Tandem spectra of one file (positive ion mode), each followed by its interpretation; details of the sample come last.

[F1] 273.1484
157.1013 | 4 (C12H13+); 171.1168 | 5 (C13H15+); 185.0963 | 4 (C13H13O+); 185.1328 | 4 (C14H17+); 189.0912 | 3 (C12H13O2+); 199.1118 | 6 (C14H15O+); 199.1486 | 3 (C15H19+); 203.1064 | 3; 213.0911 | 5 (C14H13O2+); 213.1275 | 8 (C15H17O+); 213.1638 | 3; 227.1069 | 7 (C15H15O2+); 227.1430 | 10; 227.1796 | 3; 231.1017 | 4 (C14H15O3+); 231.1378 | 4; 245.1176 | 4 (C15H17O3+); 245.1536 | 5; 255.1018 | 5; 255.1377 | 9; 255.1745 | 5; 273.1487 | 100 (C17H21O3+ precursor).
Which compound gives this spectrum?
Composition C17H21O3+; not identified further. Retention time: 594 s.

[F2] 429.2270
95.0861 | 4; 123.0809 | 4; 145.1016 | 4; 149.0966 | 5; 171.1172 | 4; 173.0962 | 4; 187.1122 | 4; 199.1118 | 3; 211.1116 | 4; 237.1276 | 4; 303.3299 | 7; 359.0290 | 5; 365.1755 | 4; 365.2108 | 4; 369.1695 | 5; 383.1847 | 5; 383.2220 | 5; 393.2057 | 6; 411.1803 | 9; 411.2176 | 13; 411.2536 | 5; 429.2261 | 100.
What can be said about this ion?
Losses from the precursor: H2O to 411.2176, CH2O2 to 383.2220. By mass alone: 171.1172 C13H15+, 149.0966 C10H13O+, 145.1016 C11H13+, 123.0809 C8H11O+, 95.0861 C7H11+. No confident formula. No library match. Retention time: 595 s.

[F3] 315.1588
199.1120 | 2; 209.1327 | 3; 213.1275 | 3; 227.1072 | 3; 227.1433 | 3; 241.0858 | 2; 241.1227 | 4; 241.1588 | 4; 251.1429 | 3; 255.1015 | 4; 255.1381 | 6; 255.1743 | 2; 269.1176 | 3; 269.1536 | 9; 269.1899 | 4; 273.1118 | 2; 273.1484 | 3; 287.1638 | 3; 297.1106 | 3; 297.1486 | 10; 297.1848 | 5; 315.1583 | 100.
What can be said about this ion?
Losses from the precursor: H2O to 297.1486, CH2O2 to 269.1536, C2H4O2 to 255.1381, C2H2O3 to 241.1588. No confident formula. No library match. Retention time: 596 s.

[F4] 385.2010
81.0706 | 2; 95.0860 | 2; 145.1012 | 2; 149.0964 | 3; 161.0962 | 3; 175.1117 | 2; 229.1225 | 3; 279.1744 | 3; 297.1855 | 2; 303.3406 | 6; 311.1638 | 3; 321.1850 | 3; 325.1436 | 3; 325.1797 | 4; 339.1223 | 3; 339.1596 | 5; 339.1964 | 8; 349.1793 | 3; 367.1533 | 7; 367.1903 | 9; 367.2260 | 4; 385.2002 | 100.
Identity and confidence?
Losses from the precursor: CH2O2 to 339.1964, C2H6O to 339.1596. By mass alone: 149.0964 C10H13O+, 145.1012 C11H13+, 95.0860 C7H11+, 81.0706 C6H9+. No confident formula. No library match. Retention time: 597 s.

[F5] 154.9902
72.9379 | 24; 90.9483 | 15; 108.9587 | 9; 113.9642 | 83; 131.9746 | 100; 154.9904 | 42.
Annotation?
Reads as inorganic or metal-containing ion. Retention time: 598 s.

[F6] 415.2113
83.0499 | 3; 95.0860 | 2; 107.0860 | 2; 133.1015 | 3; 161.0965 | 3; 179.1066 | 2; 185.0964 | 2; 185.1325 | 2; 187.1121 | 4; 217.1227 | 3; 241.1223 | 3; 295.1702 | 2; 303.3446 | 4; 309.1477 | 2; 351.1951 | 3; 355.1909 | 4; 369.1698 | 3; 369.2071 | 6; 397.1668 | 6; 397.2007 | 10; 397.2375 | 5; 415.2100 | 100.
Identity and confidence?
Losses from the precursor: CH2O2 to 369.2071, C2H4O2 to 355.1909. By mass alone: 133.1015 C10H13+, 107.0860 C8H11+, 95.0860 C7H11+, 83.0499 C5H7O+. No confident formula. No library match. Retention time: 600 s.

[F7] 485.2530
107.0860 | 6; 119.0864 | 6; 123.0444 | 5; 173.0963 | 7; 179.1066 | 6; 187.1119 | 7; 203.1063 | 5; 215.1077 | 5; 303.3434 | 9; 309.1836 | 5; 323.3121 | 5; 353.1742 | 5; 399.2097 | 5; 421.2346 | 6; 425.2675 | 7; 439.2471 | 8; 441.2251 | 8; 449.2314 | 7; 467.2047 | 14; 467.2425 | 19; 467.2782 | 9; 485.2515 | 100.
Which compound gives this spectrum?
By mass alone: 123.0444 C7H7O2+, 119.0864 C9H11+, 107.0860 C8H11+. No confident formula. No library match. Retention time: 602 s.

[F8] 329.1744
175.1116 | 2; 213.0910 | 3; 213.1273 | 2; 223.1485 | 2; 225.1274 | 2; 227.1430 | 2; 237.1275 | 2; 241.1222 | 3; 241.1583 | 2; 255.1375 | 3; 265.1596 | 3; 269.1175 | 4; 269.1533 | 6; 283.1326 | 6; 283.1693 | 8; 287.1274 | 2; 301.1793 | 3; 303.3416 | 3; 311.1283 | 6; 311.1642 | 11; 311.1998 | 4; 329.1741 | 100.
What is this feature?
Losses from the precursor: H2O to 311.1642, CH2O2 to 283.1693, C2H6O to 283.1326, CH2O2 + H2O to 265.1596. No confident formula. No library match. Retention time: 603 s.

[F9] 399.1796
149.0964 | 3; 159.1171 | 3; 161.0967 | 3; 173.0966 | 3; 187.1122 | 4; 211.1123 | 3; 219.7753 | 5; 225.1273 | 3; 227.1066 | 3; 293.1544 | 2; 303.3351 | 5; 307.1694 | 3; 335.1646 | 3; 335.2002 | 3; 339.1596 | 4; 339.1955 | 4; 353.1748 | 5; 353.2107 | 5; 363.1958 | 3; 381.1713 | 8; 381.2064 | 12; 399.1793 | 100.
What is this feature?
Losses from the precursor: H2O to 381.1713, CH2O2 to 353.1748, C2H4O2 to 339.1596, CH2O2 + H2O to 335.1646. By mass alone: 159.1171 C12H15+, 149.0964 C10H13O+. No confident formula. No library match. Retention time: 603 s.

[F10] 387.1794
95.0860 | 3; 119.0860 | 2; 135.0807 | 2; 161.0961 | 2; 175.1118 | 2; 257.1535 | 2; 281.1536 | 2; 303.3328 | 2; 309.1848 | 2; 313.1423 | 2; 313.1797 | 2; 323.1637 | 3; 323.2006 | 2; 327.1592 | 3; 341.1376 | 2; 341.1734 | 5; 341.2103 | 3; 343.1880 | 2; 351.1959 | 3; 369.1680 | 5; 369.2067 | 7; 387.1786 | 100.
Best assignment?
Losses from the precursor: C2H4O2 to 327.1592, CH2O2 + H2O to 323.1637, C2H2O3 to 313.1797. By mass alone: 135.0807 C9H11O+, 119.0860 C9H11+, 95.0860 C7H11+. No confident formula. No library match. Retention time: 604 s.

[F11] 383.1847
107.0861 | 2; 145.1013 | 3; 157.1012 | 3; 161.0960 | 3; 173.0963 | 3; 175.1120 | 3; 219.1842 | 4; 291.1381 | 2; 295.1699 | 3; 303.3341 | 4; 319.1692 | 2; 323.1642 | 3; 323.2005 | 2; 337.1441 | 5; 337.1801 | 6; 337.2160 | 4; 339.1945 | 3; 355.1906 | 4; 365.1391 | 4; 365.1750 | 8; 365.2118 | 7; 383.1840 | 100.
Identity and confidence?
Losses from the precursor: H2O to 365.1750, CO to 355.1906, CH2O2 to 337.1801, C2H6O to 337.1441. By mass alone: 145.1013 C11H13+, 107.0861 C8H11+. No confident formula. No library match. Retention time: 604 s.

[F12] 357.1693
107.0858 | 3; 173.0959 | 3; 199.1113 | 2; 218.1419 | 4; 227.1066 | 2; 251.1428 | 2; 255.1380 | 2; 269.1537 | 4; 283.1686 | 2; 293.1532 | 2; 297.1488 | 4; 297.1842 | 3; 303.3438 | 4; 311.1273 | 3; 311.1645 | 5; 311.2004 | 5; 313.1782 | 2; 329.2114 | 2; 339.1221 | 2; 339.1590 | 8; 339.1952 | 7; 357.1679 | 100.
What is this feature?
Losses from the precursor: H2O to 339.1590, CH2O2 to 311.1645, C2H4O2 to 297.1488. By mass alone: 107.0858 C8H11+. No confident formula. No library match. Retention time: 605 s.

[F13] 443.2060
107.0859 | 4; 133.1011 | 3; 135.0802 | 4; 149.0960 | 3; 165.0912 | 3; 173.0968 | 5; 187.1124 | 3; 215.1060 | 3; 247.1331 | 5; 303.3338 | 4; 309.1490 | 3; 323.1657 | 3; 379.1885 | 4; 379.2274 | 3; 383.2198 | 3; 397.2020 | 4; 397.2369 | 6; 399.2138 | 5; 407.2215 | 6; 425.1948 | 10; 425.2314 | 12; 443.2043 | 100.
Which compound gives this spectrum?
Losses from the precursor: CH2O2 to 397.2020. By mass alone: 107.0859 C8H11+. No confident formula. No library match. Retention time: 605 s.

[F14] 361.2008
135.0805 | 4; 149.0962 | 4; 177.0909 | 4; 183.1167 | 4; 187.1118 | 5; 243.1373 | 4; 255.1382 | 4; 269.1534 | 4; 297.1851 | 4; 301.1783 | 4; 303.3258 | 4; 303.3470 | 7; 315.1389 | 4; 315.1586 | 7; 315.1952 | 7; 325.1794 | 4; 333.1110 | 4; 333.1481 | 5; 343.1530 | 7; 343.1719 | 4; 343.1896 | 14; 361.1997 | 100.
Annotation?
Losses from the precursor: CH2O2 + H2O to 297.1851. No confident formula. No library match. Retention time: 606 s.

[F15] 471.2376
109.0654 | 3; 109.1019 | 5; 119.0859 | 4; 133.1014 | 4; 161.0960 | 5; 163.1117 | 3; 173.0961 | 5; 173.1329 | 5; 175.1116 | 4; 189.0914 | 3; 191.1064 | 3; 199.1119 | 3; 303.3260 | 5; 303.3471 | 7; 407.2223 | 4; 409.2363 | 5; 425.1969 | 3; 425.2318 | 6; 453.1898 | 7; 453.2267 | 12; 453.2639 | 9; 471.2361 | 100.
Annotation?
Losses from the precursor: C2H6O to 425.1969, CH2O2 + H2O to 407.2223. By mass alone: 173.1329 C13H17+, 133.1014 C10H13+, 119.0859 C9H11+, 109.1019 C8H13+, 109.0654 C7H9O+. No confident formula. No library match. Retention time: 606 s.

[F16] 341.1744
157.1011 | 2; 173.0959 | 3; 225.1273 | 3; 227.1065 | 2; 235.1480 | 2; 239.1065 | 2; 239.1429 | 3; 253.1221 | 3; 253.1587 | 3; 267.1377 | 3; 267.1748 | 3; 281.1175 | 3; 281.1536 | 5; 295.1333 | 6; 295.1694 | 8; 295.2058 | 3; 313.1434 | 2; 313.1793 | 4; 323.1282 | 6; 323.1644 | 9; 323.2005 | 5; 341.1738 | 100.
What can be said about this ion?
Losses from the precursor: H2O to 323.1644, CH2O2 to 295.1694, C2H6O to 295.1333, C2H4O2 to 281.1536. No confident formula. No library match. Retention time: 606 s.

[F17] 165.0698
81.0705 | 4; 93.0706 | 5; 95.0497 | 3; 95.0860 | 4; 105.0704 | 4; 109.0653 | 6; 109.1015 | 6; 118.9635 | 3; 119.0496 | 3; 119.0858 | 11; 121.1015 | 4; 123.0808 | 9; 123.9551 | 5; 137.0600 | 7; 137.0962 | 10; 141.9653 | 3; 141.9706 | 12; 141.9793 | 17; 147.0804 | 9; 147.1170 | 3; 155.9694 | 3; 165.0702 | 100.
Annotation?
No confident formula. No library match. Retention time: 607 s.

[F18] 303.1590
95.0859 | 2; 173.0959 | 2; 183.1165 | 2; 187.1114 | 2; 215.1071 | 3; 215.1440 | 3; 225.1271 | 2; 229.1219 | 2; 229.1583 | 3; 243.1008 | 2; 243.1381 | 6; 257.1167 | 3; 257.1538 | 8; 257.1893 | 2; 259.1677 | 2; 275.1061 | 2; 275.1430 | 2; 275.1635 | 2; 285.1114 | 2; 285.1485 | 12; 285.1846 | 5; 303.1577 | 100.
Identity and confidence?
Losses from the precursor: CH2O2 to 257.1538, C2H4O2 to 243.1381. By mass alone: 95.0859 C7H11+. No confident formula. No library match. Retention time: 608 s.

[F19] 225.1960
61.0404 | 1; 83.0861 | 2 (C6H11+ (*C1CCCCC1)); 100.1126 | 20 (C6H14N+ (*NC1CCCCC1)); 143.1180 | 4 (C7H15N2O+ (*NC(=O)NC1CCCCC1)); 155.0858 | 2; 165.0550 | 1; 166.0583 | 1; 169.1014 | 4; 179.0861 | 1; 181.1008 | 1; 182.0729 | 1; 182.1093 | 2; 183.0807 | 2; 183.1169 | 5; 192.0933 | 1; 195.0806 | 1; 197.0961 | 4; 197.1326 | 5; 207.1170 | 4; 210.1040 | 3; 210.1410 | 1; 225.1963 | 100 (C13H25N2O+ precursor).
What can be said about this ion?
[M+H]+ of C13H24N2O, probably Dicyclohexylurea, O=C(NC1CCCCC1)NC1CCCCC1. Retention time: 610 s.
Ranked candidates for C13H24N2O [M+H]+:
  Dicyclohexylurea, O=C(NC1CCCCC1)NC1CCCCC1 (0.81)
  something else (0.19)

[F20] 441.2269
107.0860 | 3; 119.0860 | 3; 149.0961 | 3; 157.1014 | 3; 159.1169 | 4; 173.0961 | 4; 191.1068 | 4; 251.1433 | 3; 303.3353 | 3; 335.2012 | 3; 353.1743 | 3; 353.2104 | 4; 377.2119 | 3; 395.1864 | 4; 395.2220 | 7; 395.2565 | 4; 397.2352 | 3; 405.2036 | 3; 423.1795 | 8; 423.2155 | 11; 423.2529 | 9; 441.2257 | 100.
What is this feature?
Losses from the precursor: CH2O2 to 395.2220, C2H6O to 395.1864, CH2O2 + H2O to 377.2119. By mass alone: 159.1169 C12H15+, 157.1014 C12H13+, 119.0860 C9H11+, 107.0860 C8H11+. No confident formula. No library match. Retention time: 611 s.

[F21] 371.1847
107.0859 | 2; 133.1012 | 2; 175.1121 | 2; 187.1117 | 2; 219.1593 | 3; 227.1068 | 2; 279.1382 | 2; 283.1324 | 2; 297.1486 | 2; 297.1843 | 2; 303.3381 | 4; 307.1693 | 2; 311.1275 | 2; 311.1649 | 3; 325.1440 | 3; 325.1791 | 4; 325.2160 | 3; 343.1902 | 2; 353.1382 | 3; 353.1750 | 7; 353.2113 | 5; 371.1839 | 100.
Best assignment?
Losses from the precursor: H2O to 353.1750, C2H6O to 325.1440, C2H4O2 to 311.1649, CH2O2 + H2O to 307.1693. By mass alone: 133.1012 C10H13+, 107.0859 C8H11+. No confident formula. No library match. Retention time: 611 s.

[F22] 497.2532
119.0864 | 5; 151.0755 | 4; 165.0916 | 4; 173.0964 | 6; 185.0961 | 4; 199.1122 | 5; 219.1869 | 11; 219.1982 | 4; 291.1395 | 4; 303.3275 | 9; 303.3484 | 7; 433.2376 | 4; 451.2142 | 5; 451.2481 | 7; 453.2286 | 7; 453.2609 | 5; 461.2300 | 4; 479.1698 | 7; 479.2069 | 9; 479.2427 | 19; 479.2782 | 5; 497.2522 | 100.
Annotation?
Losses from the precursor: C2H6O to 451.2142. By mass alone: 119.0864 C9H11+. No confident formula. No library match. Retention time: 614 s.

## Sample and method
Instrument: Orbitrap QExactive HF
Preparation in this study: Solid-phase extracted DOM and algal extracts, reversed-phase LC, Orbitrap Q Exactive HF, positive mode MS2.
Run details: run type: standard; material: Suwannee River NOM reference standard
Project: DOM Interlab-LCMS 2021 - lab15
